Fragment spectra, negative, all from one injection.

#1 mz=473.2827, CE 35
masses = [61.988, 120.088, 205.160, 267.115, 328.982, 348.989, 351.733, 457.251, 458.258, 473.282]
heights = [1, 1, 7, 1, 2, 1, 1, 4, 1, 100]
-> Composition C28H42O4P-; not identified further. A better scan would help confirm this. RT 637 s.
Peak assignments: m/z 205.160 C14H21O- | m/z 267.115 C14H20O3P- | m/z 457.251 C27H38O4P- loss of CH4 | m/z 458.258 C27H39O4P-• | m/z 473.282 C28H42O4P- precursor

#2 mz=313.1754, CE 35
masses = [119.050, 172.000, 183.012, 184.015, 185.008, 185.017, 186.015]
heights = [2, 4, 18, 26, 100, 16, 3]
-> Tentative composition C17H27O3S-. What was isolated is the M+2 isotope of that ion. The spectrum may be mixed. RT 642 s.

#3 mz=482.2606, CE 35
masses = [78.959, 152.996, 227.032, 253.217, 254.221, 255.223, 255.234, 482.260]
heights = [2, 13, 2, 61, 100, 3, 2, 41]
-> Composition C22H42O9P-; not identified further. What was isolated is the M+1 isotope of that ion. RT 644 s.

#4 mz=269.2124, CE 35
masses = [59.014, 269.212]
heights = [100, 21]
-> Ion C16H29O3-, likely [M-H]- of C16H30O3; structure open. RT 640 s.
Peak assignments: m/z 59.014 C2H3O2- | m/z 269.212 C16H29O3- precursor

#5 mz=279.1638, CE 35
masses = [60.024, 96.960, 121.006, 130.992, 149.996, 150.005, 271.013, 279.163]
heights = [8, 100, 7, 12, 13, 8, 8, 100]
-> Tentative composition C13H27O4S-. A better scan would help confirm this. RT 641 s.
Peak assignments: m/z 96.960 HO4S- | m/z 279.163 C13H27O4S- precursor

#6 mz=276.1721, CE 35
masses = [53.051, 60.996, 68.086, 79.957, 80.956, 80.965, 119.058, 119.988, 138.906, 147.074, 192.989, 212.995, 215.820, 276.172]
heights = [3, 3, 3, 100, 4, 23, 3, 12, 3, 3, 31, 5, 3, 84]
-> [M-H]- of C14H28O3S; a weak lead is tetradec-1-ene-1-sulfonic acid, CCCCCCCCCCCCC=CS(=O)(=O)O or something close to it. Likely class: Organic sulfonic acids and derivatives. What was isolated is the M+1 isotope of that ion. RT 646 s.

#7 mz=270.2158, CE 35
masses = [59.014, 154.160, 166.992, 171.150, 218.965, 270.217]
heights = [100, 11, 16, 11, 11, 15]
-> Composition C16H29O3-; not identified further. What was isolated is the M+1 isotope of that ion. RT 642 s.

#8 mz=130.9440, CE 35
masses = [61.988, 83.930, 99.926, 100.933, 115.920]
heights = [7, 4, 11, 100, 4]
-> Likely inorganic or metal-containing ion. RT 637 s.

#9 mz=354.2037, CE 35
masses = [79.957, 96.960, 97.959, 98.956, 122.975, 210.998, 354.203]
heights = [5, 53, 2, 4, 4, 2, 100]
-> Ion C16H33O6S-, likely [M-H]- of C16H34O6S; structure open. Likely class: Organic sulfuric acids and derivatives. What was isolated is the M+1 isotope of that ion. RT 645 s.

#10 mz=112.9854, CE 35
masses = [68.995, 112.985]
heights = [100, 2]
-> [M-H]- of C2HF3O2, probably Trifluoroacetic acid, O=C(O)C(F)(F)F. Likely class: Carboxylic acids and derivatives. RT 643 s.
Peak assignments: m/z 68.995 CF3- loss of CO2 | m/z 112.985 C2F3O2- precursor
Chance of each structure for C2HF3O2 [M-H]-: Trifluoroacetic acid, O=C(O)C(F)(F)F: 0.81 | none of these: 0.19

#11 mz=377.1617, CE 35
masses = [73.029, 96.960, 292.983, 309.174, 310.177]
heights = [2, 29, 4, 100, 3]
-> Likely C12-ae1s (tentative), CCCCCCCCCCCCOCCOS(=O)(=O)O or a close isomer (C14H30O5S, [M-H+HCOONa]-). Likely class: Organic sulfuric acids and derivatives. This ion alone may not settle the call. RT 637 s.
Peak assignments: m/z 96.960 HO4S- | m/z 309.174 C14H29O5S- loss of CHNaO2

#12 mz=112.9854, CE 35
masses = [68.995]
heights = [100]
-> [M-H]- of C2HF3O2, probably Trifluoroacetic acid, O=C(O)C(F)(F)F. Likely class: Carboxylic acids and derivatives. RT 638 s.
Peak assignments: m/z 68.995 CF3- loss of CO2
Chance of each structure for C2HF3O2 [M-H]-: Trifluoroacetic acid, O=C(O)C(F)(F)F: 0.81 | none of these: 0.19

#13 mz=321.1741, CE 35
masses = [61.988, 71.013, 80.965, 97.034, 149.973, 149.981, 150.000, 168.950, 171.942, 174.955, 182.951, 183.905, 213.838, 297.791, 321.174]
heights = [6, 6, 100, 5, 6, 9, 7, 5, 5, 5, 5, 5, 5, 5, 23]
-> Composition C15H29O5S-; not identified further. A better scan would help confirm this. RT 643 s.
Peak assignments: m/z 71.013 C3H3O2- | m/z 80.965 HO3S- | m/z 321.174 C15H29O5S- precursor

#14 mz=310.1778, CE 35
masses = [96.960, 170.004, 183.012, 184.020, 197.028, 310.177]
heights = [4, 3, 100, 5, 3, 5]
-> Composition C14H29O5S-; not identified further. What was isolated is the M+1 isotope of that ion. RT 640 s.

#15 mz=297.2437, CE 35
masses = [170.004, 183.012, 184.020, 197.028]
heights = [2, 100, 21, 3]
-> Ion C18H33O3-, likely [M-H]- of C18H34O3; structure open. The spectrum may be mixed. RT 636 s.

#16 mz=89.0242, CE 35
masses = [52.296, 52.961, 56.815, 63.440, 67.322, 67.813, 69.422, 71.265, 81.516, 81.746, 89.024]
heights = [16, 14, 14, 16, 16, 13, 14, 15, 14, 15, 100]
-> Tentative composition C3H5O3-. May be an in-source fragment. Much of the strong signal is not assigned to this ion. RT 639 s.

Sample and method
Sample origin: Vibrio cholerae
Mass spectrometer: Thermo Fusion Orbitrap
Method: rp neg
Genotype: wild type
Strain: N16961 background
Material: bacterial cells
Sample metadata: sample source: Bacterial origin
Project: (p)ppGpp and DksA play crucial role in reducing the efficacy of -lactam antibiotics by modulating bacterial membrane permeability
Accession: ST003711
